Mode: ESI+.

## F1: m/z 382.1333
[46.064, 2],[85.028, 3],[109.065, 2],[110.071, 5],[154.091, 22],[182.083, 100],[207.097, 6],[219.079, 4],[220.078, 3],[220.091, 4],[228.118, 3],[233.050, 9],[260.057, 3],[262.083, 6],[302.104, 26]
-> Ion formula probably C14H24NO11+. Another ion of the same compound would help confirm this. Much of the strong signal is not assigned to this ion. RT = 6.7 min

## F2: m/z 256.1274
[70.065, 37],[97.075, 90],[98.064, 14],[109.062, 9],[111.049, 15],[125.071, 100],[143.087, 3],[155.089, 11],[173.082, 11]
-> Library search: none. Tentative formulas, best first: C11H18N3O4+, score 0.31. Low-mass fragments fit 70.065 C4H8N+. RT = 6.7 min

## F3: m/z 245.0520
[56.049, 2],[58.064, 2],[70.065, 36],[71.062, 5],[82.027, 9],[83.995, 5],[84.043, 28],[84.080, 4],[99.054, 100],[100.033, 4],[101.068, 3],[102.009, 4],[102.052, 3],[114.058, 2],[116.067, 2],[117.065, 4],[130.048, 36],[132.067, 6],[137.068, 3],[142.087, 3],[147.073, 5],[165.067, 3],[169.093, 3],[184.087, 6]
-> Ion C7H14KN2O5+, likely [M+K]+ of C7H14N2O5; structure open. Another ion of the same compound would help confirm this. Confidence 0.84. RT = 6.7 min.
Assigned peaks: 70.065: C4H8N+ | 82.027: C4H4NO+ | 84.043: C4H6NO+ | 84.080: C5H10N+ | 99.054: C4H7N2O+ | 117.065: C4H9N2O2+ | 130.048: C5H8NO3+ | 132.067: C5H10NO3+

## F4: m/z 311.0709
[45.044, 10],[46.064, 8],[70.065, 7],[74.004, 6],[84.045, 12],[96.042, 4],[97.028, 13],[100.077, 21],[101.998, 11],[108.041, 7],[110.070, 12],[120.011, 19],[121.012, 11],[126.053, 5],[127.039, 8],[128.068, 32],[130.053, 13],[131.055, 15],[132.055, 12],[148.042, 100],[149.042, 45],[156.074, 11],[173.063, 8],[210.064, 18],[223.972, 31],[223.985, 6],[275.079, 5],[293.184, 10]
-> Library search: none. No confident formula. Low-mass fragments fit 84.045 C4H6NO+, 70.065 C4H8N+, 46.064 C2H8N+. RT = 6.7 min

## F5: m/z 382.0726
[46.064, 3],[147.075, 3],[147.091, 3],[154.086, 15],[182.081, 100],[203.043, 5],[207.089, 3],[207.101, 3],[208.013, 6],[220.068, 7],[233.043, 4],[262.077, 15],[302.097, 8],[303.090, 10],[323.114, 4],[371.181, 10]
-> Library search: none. No confident formula. RT = 6.6 min

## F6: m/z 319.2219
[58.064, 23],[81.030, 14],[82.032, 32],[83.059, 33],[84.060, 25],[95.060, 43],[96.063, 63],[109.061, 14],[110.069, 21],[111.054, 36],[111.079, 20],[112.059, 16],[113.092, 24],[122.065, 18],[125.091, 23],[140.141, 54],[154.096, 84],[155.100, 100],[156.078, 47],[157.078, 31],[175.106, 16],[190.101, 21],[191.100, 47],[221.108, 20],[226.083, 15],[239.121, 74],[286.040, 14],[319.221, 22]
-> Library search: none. No confident formula. Low-mass fragments fit 140.141 C9H18N+, 58.064 C3H8N+. RT = 6.7 min

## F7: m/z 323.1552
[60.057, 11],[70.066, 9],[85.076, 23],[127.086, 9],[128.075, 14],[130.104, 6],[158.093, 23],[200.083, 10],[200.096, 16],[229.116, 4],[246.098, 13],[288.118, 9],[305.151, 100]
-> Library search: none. No confident formula. Low-mass fragments fit 85.076 C4H9N2+, 70.066 C4H8N+. RT = 6.8 min

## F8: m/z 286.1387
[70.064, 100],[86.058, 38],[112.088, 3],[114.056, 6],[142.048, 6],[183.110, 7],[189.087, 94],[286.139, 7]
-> Likely O=C(O)CNC(=O)C1CC(O)CN1C(=O)C1CCCN1 or a close isomer (C12H19N3O5, [M+H]+). Likely class: Carboxylic acids and derivatives. Confidence 0.71. RT = 6.7 min.
Chance of each structure for C12H19N3O5 [M+H]+: 0.71 O=C(O)CNC(=O)C1CC(O)CN1C(=O)C1CCCN1 | 0.29 other
Assigned peaks: 70.064: C4H8N+ | 86.058: C4H8NO+ | 114.056: C5H8NO2+ | 142.048: C6H8NO3+ | 183.110: C9H15N2O2+ | 189.087: C7H13N2O4+ | 286.139: C12H20N3O5+ (precursor)

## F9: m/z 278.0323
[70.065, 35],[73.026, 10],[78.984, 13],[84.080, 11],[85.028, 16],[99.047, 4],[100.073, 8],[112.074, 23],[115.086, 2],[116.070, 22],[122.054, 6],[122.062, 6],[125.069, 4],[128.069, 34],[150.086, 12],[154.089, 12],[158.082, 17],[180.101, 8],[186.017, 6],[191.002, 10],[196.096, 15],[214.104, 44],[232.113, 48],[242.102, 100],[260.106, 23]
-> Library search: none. No confident formula. Low-mass fragments fit 116.070 C5H10NO2+, 84.080 C5H10N+, 70.065 C4H8N+. RT = 6.7 min

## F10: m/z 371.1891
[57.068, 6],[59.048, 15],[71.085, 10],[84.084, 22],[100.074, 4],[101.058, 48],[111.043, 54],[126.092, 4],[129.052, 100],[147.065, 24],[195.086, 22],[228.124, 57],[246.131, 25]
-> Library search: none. No confident formula. Low-mass fragments fit 71.085 C5H11+, 59.048 C3H7O+, 57.068 C4H9+. RT = 6.6 min

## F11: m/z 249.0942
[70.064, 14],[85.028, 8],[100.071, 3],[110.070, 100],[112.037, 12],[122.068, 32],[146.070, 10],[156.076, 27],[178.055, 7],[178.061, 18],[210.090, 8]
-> [M+Na]+ of C9H14N4O3; best candidate, uncertain: Carnosine, NCCC(=O)NC(Cc1cnc[nH]1)C(=O)O. Confidence 0.51. RT = 6.7 min.
Chance of each structure for C9H14N4O3 [M+Na]+: 0.51 Carnosine, NCCC(=O)NC(Cc1cnc[nH]1)C(=O)O | 0.06 Alanylhistidine, CC(N)C(=O)NC(Cc1cnc[nH]1)C(=O)O | 0.43 other
Assigned peaks: 70.064: C4H8N+ | 85.028: C4H5O2+ | 112.037: C3H7NNaO2+ | 122.068: C4H9N3Na+ | 156.076: C6H10N3O2+ | 178.061: C8H8N3O2+

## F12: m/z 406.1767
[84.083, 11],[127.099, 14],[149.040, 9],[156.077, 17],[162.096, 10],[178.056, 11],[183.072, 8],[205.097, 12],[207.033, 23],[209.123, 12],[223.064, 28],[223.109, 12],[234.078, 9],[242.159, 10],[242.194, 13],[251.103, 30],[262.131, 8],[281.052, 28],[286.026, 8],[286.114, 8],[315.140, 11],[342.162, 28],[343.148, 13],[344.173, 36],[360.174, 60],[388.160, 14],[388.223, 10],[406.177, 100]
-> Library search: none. No confident formula. Losses from the precursor: CH2O2 to 360.174, CH2O2 + H2O to 342.162. RT = 6.7 min

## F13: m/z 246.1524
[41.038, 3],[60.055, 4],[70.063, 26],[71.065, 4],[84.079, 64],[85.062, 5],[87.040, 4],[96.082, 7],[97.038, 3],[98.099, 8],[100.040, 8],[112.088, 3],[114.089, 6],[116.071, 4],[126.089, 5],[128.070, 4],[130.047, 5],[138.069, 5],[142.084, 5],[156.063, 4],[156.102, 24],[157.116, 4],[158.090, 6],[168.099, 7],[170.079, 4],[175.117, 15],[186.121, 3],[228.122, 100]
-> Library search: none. No confident formula. Low-mass fragments fit 100.040 C4H6NO2+, 96.082 C6H10N+, 84.079 C5H10N+, 70.063 C4H8N+. RT = 6.6 min

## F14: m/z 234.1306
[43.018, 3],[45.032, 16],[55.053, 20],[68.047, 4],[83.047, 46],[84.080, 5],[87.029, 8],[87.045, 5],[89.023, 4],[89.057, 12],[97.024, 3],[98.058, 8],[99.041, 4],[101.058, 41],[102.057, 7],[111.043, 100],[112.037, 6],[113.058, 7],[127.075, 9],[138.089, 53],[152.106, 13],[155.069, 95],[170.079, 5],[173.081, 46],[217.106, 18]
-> Ion formula probably C10H20NO5+. Confidence 0.70. RT = 6.7 min.
Chance of each structure for C10H16O5 [M+NH4]+: 0.15 Lactone G (AA-DEG), O=C1CCCCC(=O)OCCOCCO1 | 0.85 other
Assigned peaks: 45.032: C2H5O+ | 55.053: C4H7+ | 83.047: C5H7O+ | 84.080: C5H10N+ | 89.057: C4H9O2+ | 98.058: C5H8NO+ | 101.058: C5H9O2+ | 111.043: C6H7O2+ | 113.058: C6H9O2+ | 127.075: C7H11O2+ | 138.089: C8H12NO+ | 152.106: C9H14NO+ | 155.069: C8H11O3+ | 170.079: C8H12NO3+ | 173.081: C8H13O4+ | 217.106: C10H17O5+

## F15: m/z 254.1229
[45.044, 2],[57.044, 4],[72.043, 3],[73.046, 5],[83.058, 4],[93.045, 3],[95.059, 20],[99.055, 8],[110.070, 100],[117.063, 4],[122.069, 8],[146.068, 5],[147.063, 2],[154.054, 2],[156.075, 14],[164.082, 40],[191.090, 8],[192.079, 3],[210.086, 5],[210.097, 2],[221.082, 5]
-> Ion formula probably C10H16N5O3+. Confidence 0.70. RT = 6.7 min.
Assigned peaks: 83.058: C4H7N2+ | 95.059: C5H7N2+ | 99.055: C4H7N2O+ | 110.070: C5H8N3+ | 122.069: C6H8N3+ | 156.075: C6H10N3O2+ | 164.082: C8H10N3O+ | 191.090: C9H11N4O+ | 210.086: C9H12N3O3+

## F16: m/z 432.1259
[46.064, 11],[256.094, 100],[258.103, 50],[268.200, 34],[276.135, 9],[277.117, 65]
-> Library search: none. No confident formula. Losses from the precursor: C6H8O6 to 256.094. Low-mass fragments fit 46.064 C2H8N+. RT = 6.7 min

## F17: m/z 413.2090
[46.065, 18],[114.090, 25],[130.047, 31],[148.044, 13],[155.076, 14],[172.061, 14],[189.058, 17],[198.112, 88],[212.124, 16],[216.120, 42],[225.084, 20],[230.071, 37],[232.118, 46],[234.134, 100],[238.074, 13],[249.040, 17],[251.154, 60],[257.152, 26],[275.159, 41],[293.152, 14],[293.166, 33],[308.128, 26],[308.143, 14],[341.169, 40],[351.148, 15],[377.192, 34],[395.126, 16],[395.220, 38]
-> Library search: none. No confident formula. Losses from the precursor: 2 H2O to 377.192. Low-mass fragments fit 46.065 C2H8N+. RT = 6.6 min

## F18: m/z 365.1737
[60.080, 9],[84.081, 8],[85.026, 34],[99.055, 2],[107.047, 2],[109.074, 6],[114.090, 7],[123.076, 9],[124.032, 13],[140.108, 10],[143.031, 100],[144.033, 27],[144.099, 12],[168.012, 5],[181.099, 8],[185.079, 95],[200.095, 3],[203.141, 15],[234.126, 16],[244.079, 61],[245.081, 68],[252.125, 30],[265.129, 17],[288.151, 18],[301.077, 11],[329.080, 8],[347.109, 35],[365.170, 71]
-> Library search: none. No confident formula. Low-mass fragments fit 140.108 C8H14NO+, 84.081 C5H10N+, 60.080 C3H10N+. RT = 6.7 min

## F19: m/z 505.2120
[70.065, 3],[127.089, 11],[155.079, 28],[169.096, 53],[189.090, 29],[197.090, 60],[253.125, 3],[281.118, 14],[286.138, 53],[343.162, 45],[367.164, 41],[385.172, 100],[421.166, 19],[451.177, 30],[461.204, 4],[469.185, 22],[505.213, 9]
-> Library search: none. No confident formula. Losses from the precursor: 3 H2O to 451.177, C6H10O5 to 343.162. RT = 6.7 min

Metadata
Preparation in this study: UPLC-QTOF-MS of vinegar, positive mode.
Study design: Metabolites in vinegar were profiled by UPLC-QTOF-MS.
Sample: method: positive mode UPLC-QTOF; run type: pooled QC
Study: Analysis of metabolites in vinegar using UPLC-Qtof-MS
Tags: vinegar
Accession: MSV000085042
